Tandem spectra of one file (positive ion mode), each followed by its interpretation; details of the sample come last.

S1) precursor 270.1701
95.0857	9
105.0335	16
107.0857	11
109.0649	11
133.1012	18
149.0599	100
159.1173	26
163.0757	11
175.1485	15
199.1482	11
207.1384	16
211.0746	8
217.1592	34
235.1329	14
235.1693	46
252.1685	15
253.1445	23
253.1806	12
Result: Ion C14H24NO4+, likely [M+NH4]+ of C14H20O4; structure open. Retention time: 7.6 min.

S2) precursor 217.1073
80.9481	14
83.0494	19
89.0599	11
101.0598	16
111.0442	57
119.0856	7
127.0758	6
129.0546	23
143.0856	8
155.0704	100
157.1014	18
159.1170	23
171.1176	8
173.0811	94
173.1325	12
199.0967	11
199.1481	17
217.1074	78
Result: Tentatively Lactone G (AA-DEG), O=C1CCCCC(=O)OCCOCCO1 or a related isomer (C10H16O5, [M+H]+). Confidence 0.59. Retention time: 7.7 min.
Peak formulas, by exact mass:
- 83.0494 C5H7O+
- 89.0599 C4H9O2+
- 101.0598 C5H9O2+
- 111.0442 C6H7O2+
- 119.0856 C9H11+ (loss of CH6O5)
- 127.0758 C7H11O2+ (loss of C3H6O3)
- 129.0546 C6H9O3+ (loss of C4H8O2)
- 155.0704 C8H11O3+ (loss of C2H6O2)
- 173.0811 C8H13O4+ (loss of C2H4O)
- 199.0967 C10H15O4+ (loss of H2O)
- 217.1074 C10H17O5+ (precursor)
Structure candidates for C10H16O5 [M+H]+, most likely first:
- Lactone G (AA-DEG), O=C1CCCCC(=O)OCCOCCO1: 0.41
- something else: 0.59

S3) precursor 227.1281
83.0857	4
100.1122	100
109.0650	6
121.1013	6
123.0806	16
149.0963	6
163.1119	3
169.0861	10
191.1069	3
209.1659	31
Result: Ion C12H19O4+, likely [M+H]+ of C12H18O4; structure open. Much of the strong signal is not assigned to this ion. Retention time: 7.4 min.

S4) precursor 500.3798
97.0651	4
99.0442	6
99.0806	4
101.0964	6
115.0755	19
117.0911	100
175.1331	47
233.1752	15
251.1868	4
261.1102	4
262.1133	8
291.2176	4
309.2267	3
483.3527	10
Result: Likely PPG (8), CC(O)COC(C)COC(C)COC(C)COC(C)COC(C)COC(C)COC(C)CO (C24H50O9, [M+NH4]+). Class: Organooxygen compounds. Confidence 0.76. Retention time: 7.7 min.
Peak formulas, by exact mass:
- 97.0651 C6H9O+
- 99.0442 C5H7O2+
- 99.0806 C6H11O+
- 101.0964 C6H13O+
- 115.0755 C6H11O2+
- 117.0911 C6H13O2+
- 175.1331 C9H19O3+
- 233.1752 C12H25O4+
- 483.3527 C24H51O9+ (loss of NH3)
Structure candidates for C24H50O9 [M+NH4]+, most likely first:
- PPG (8), CC(O)COC(C)COC(C)COC(C)COC(C)COC(C)COC(C)COC(C)CO: 0.76
- OCCCOCCCOCCCOCCCOCCCOCCCOCCCOCCCO: 0.05
- CC(O)COC(C)COC(C)COC(C)COCC(C)OCC(C)OCC(C)OCC(C)O: 0.04
- something else: 0.15

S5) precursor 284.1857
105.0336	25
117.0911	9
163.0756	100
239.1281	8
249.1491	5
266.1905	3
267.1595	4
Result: Tentative composition C15H26NO4+. Much of the strong signal is not assigned to this ion. Retention time: 7.7 min.

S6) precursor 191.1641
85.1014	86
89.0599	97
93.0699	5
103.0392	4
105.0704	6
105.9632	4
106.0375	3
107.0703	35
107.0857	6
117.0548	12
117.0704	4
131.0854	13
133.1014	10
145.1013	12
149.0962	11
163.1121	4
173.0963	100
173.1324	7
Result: Ion C10H23O3+, likely [M+H]+ of C10H22O3; structure open. Confidence 0.99. Retention time: 7.6 min.
Peak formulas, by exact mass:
- 85.1014 C6H13+
- 89.0599 C4H9O2+
- 93.0699 C7H9+ (loss of C3H14O3)
- 107.0703 C4H11O3+ (loss of C6H12)
- 107.0857 C8H11+ (loss of C2H12O3)
Structure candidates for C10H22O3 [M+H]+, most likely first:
- 2-[2-(Hexyloxy)ethoxy]ethanol, CCCCCCOCCOCCO: 0.29
- 2-[2-(3-methylpentoxy)ethoxy]ethanol, CCC(C)CCOCCOCCO: 0.04
- something else: 0.67

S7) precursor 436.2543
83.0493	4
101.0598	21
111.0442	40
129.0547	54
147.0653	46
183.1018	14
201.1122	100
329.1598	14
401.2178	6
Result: Likely (AA-BD)2 linear, O=C(O)CCCCC(=O)OCCCCOC(=O)CCCCC(=O)OCCCCO (C20H34O9, [M+NH4]+). Confidence 0.82. Retention time: 7.5 min.
Peak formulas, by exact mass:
- 101.0598 C5H9O2+ (*CCCCC(=O)O)
- 111.0442 C6H7O2+
- 129.0547 C6H9O3+
- 147.0653 C6H11O4+ (*OC(=O)CCCCC(=O)O)
- 183.1018 C10H15O3+
- 201.1122 C10H17O4+
- 401.2178 C20H33O8+ (loss of H2O + NH3)
Structure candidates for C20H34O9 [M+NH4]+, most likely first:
- (AA-BD)2 linear, O=C(O)CCCCC(=O)OCCCCOC(=O)CCCCC(=O)OCCCCO: 0.82
- something else: 0.18

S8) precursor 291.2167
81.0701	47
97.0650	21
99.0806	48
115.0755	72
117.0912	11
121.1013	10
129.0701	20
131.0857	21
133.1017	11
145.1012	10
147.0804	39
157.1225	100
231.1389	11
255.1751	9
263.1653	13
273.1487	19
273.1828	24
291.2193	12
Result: Ion C15H31O5+, likely [M+H]+ of C15H30O5; structure open. Confidence 0.83. Retention time: 7.6 min.
Peak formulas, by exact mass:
- 81.0701 C6H9+
- 97.0650 C6H9O+
- 99.0806 C6H11O+
- 115.0755 C6H11O2+
- 117.0912 C6H13O2+
- 121.1013 C9H13+
- 129.0701 C10H9+
- 131.0857 C10H11+
- 133.1017 C10H13+
- 145.1012 C11H13+
- 147.0804 C10H11O+
- 157.1225 C9H17O2+
- 291.2193 C15H31O5+ (precursor)

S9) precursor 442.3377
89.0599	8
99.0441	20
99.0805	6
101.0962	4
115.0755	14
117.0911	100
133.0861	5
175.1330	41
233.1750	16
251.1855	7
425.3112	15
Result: Likely PPG (7), CC(O)COC(C)COC(C)COC(C)COC(C)COC(C)COC(C)CO (C21H44O8, [M+NH4]+). Confidence 0.75. Retention time: 7.2 min.
Peak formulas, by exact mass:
- 89.0599 C4H9O2+ (*COC(C)CO)
- 99.0441 C5H7O2+
- 99.0805 C6H11O+
- 101.0962 C6H13O+
- 115.0755 C6H11O2+
- 117.0911 C6H13O2+
- 133.0861 C6H13O3+
- 175.1330 C9H19O3+
- 233.1750 C12H25O4+
- 251.1855 C12H27O5+
- 425.3112 C21H45O8+ (loss of NH3)
Structure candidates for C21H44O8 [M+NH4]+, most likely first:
- PPG (7), CC(O)COC(C)COC(C)COC(C)COC(C)COC(C)COC(C)CO: 0.75
- CC(O)COCC(C)OCC(C)OCC(C)OCC(C)OCC(C)OCC(C)O: 0.04
- something else: 0.21

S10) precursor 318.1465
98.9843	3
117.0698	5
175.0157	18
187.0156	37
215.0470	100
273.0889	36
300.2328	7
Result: Mass differences fit C2H7N to 273.0889. Formula candidates: C14H25NO5P+, score 0.60. The first would be C14H24NO5P as [M+H]+. Assuming C14H25NO5P+: fragments: 273.0889 C12H18O5P+, 215.0470 C9H12O4P+, 187.0156 C7H8O4P+, 175.0157 C6H8O4P+, 117.0698 C9H9+. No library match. Retention time: 7.5 min.

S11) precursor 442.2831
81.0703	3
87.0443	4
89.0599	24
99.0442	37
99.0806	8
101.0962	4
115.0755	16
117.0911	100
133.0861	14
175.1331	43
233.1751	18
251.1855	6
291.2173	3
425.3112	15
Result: Small ions: 133.0861 C6H13O3+, 117.0911 C6H13O2+, 115.0755 C6H11O2+, 99.0806 C6H11O+, 99.0442 C5H7O2+, 89.0599 C4H9O2+. Possible markers: 89.0599 (polyethylene glycol unit). Formula candidates: C20H44NO7S+, score 0.09. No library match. Retention time: 7.2 min.

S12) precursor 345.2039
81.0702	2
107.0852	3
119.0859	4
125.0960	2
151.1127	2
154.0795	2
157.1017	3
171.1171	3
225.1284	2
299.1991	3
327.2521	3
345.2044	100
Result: Tentative composition C19H30NaO4+. Confidence 0.65. Retention time: 7.4 min.
Peak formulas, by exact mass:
- 81.0702 C6H9+
- 107.0852 C8H11+
- 119.0859 C9H11+
- 125.0960 C8H13O+
- 151.1127 C10H15O+
- 157.1017 C12H13+
- 171.1171 C13H15+
- 225.1284 C16H17O+
- 299.1991 C18H28NaO2+ (loss of CH2O2)
- 345.2044 C19H30NaO4+ (precursor)

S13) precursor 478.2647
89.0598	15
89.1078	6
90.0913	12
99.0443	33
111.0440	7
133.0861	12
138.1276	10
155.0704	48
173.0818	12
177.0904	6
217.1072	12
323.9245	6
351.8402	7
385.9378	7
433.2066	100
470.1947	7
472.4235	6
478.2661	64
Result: Mass differences fit C2H7N to 433.2066. Small ions: 155.0704 C8H11O3+, 138.1276 C9H16N+, 133.0861 C6H13O3+, 111.0440 C6H7O2+, 99.0443 C5H7O2+, 90.0913 C4H12NO+, 89.1078 C4H13N2+, 89.0598 C4H9O2+. No formula scored well. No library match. Retention time: 7.6 min.

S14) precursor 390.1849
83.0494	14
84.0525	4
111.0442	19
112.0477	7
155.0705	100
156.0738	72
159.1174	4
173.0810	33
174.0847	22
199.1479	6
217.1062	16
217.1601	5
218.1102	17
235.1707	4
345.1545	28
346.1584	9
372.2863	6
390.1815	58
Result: [M+H]+ of C18H28O9; best candidate, uncertain: 1,4,7,14,17-pentaoxacyclotricosane-8,13,18,23-tetrone, O=C1CCCCC(=O)OCCOC(=O)CCCCC(=O)OCCOCCO1. What was isolated is the M+1 isotope of that ion. Confidence 0.51. Retention time: 7.7 min.

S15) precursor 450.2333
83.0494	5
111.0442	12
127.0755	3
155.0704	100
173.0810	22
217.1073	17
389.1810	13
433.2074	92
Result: Likely 1,4,7,14,17,20-hexaoxacyclohexacosane-8,13,21,26-tetrone, O=C1CCCCC(=O)OCCOCCOC(=O)CCCCC(=O)OCCOCCO1 (C20H32O10, [M+NH4]+). Class: Carboxylic acids and derivatives. Confidence 0.73. Retention time: 7.6 min.
Peak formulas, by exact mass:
- 83.0494 C5H7O+
- 111.0442 C6H7O2+
- 155.0704 C8H11O3+
- 173.0810 C8H13O4+
- 217.1073 C10H17O5+
- 389.1810 C18H29O9+ (loss of C2H7NO)
- 433.2074 C20H33O10+ (loss of NH3)
Structure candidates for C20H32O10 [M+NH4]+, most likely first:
- 1,4,7,14,17,20-hexaoxacyclohexacosane-8,13,21,26-tetrone, O=C1CCCCC(=O)OCCOCCOC(=O)CCCCC(=O)OCCOCCO1: 0.73
- something else: 0.27

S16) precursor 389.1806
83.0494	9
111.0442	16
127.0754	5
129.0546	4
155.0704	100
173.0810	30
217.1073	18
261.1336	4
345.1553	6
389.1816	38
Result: Tentative composition C18H29O9+. Confidence 0.85. Retention time: 7.7 min.
Peak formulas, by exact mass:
- 83.0494 C5H7O+
- 111.0442 C6H7O2+
- 127.0754 C7H11O2+
- 129.0546 C6H9O3+
- 155.0704 C8H11O3+
- 173.0810 C8H13O4+
- 217.1073 C10H17O5+
- 345.1553 C16H25O8+ (loss of C2H4O)
- 389.1816 C18H29O9+ (precursor)

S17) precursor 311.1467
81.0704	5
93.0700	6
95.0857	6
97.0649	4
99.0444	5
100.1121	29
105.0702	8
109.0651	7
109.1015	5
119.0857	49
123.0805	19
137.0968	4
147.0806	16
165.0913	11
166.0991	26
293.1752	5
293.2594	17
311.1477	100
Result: Tentative composition C14H24NaO6+. This ion alone may not settle the call. Confidence 0.81. Retention time: 7.2 min.
Peak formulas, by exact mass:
- 81.0704 C6H9+
- 93.0700 C7H9+
- 95.0857 C7H11+
- 97.0649 C6H9O+
- 99.0444 C5H7O2+
- 105.0702 C8H9+
- 109.0651 C7H9O+
- 109.1015 C8H13+
- 119.0857 C9H11+
- 123.0805 C8H11O+
- 137.0968 C9H13O+
- 147.0806 C10H11O+
- 165.0913 C10H13O2+
- 166.0991 C10H14O2+•
- 311.1477 C14H24NaO6+ (precursor)

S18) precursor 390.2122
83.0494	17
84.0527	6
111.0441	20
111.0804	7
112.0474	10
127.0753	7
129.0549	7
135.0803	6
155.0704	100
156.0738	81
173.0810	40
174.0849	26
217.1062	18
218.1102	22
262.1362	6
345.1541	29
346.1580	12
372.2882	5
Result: Ion C18H32NO8+, likely [M+NH4]+ of C18H28O8; structure open. Confidence 0.80. Retention time: 7.7 min.
Peak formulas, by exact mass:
- 83.0494 C5H7O+
- 111.0441 C6H7O2+
- 111.0804 C7H11O+
- 127.0753 C7H11O2+
- 129.0549 C6H9O3+
- 135.0803 C9H11O+
- 155.0704 C8H11O3+
- 173.0810 C8H13O4+
- 345.1541 C16H25O8+ (loss of C2H7N)

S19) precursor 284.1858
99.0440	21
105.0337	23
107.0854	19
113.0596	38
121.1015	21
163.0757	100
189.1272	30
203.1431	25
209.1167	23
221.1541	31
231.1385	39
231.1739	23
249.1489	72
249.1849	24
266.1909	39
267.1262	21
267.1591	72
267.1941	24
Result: Ion C15H26NO4+, likely [M+NH4]+ of C15H22O4; structure open. Confidence 0.96. Retention time: 7.3 min.
Peak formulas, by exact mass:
- 99.0440 C5H7O2+
- 105.0337 C7H5O+
- 107.0854 C8H11+
- 113.0596 C6H9O2+
- 121.1015 C9H13+
- 189.1272 C13H17O+ (loss of C2H9NO3)
- 203.1431 C14H19O+ (loss of CH7NO3)
- 209.1167 C12H17O3+ (loss of C3H9NO)
- 221.1541 C14H21O2+ (loss of CH5NO2)
- 231.1385 C15H19O2+ (loss of 2 H2O + NH3)
- 249.1489 C15H21O3+ (loss of H2O + NH3)
- 267.1591 C15H23O4+ (loss of NH3)

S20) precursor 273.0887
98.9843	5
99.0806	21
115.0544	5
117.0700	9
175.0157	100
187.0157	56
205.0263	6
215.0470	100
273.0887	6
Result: Tentative composition C12H18O5P+. Confidence 0.78. Retention time: 7.7 min.
Peak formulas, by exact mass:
- 98.9843 H4O4P+
- 99.0806 C6H11O+
- 115.0544 C9H7+
- 117.0700 C9H9+
- 175.0157 C6H8O4P+ (loss of C6H10O)
- 187.0157 C7H8O4P+ (loss of C5H10O)
- 205.0263 C7H10O5P+ (loss of C5H8)
- 215.0470 C9H12O4P+ (loss of C3H6O)
- 273.0887 C12H18O5P+ (precursor)

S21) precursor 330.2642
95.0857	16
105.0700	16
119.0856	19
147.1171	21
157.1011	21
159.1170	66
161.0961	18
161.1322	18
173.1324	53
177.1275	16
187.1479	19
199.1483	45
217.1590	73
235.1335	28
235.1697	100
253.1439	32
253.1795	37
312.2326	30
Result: Ion C18H36NO4+, likely [M+NH4]+ of C18H32O4; structure open. Confidence 0.87. Retention time: 7.8 min.
Peak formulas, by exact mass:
- 95.0857 C7H11+
- 105.0700 C8H9+
- 119.0856 C9H11+
- 147.1171 C11H15+
- 157.1011 C12H13+
- 159.1170 C12H15+
- 161.0961 C11H13O+
- 161.1322 C12H17+
- 173.1324 C13H17+
- 177.1275 C12H17O+
- 199.1483 C15H19+
- 217.1590 C15H21O+
- 235.1697 C15H23O2+ (loss of C3H13NO2)
- 253.1795 C15H25O3+ (loss of C3H11NO)

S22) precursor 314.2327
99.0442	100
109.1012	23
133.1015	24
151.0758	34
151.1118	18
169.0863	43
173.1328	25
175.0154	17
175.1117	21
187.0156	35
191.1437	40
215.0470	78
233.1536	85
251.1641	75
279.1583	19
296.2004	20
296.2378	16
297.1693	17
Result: Ion C17H32NO4+, likely [M+NH4]+ of C17H28O4; structure open. Confidence 0.77. Retention time: 7.3 min.
Peak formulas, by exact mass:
- 99.0442 C5H7O2+
- 109.1012 C8H13+
- 133.1015 C10H13+
- 151.0758 C9H11O2+
- 151.1118 C10H15O+
- 169.0863 C9H13O3+
- 233.1536 C15H21O2+ (loss of C2H11NO2)
- 251.1641 C15H23O3+ (loss of C2H9NO)

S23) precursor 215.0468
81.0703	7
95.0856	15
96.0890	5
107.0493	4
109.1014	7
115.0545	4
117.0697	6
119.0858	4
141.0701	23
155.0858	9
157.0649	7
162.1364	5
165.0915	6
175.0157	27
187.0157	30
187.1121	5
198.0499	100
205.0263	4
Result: Mass differences fit C2H4 to 187.0157. Small ions: 117.0697 C9H9+, 95.0856 C7H11+, 81.0703 C6H9+. No formula scored well. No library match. Retention time: 7.3 min.

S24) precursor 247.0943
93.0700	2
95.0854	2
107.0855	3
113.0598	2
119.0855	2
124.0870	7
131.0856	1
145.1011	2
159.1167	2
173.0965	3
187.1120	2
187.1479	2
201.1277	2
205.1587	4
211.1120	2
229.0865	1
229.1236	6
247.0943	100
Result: Ion C12H16NaO4+, likely [M+Na]+ of C12H16O4; structure open. Retention time: 7.6 min.

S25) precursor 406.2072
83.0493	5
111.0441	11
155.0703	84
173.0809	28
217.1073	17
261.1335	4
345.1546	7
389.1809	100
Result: [M+NH4]+ of C18H28O9; best candidate, uncertain: 1,4,7,14,17-pentaoxacyclotricosane-8,13,18,23-tetrone, O=C1CCCCC(=O)OCCOC(=O)CCCCC(=O)OCCOCCO1. Confidence 0.64. Retention time: 7.6 min.
Peak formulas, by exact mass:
- 83.0493 C5H7O+
- 111.0441 C6H7O2+
- 155.0703 C8H11O3+
- 173.0809 C8H13O4+
- 217.1073 C10H17O5+
- 261.1335 C12H21O6+
- 345.1546 C16H25O8+ (loss of C2H7NO)
- 389.1809 C18H29O9+ (loss of NH3)
Structure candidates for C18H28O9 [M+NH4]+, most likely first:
- 1,4,7,14,17-pentaoxacyclotricosane-8,13,18,23-tetrone, O=C1CCCCC(=O)OCCOC(=O)CCCCC(=O)OCCOCCO1: 0.64
- something else: 0.36

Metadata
Source given for the study: environmental samples
Mass spectrometer: Q Exactive
Sample: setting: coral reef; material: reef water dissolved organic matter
Study: Moorea2021 Diel PearlJam Recharge
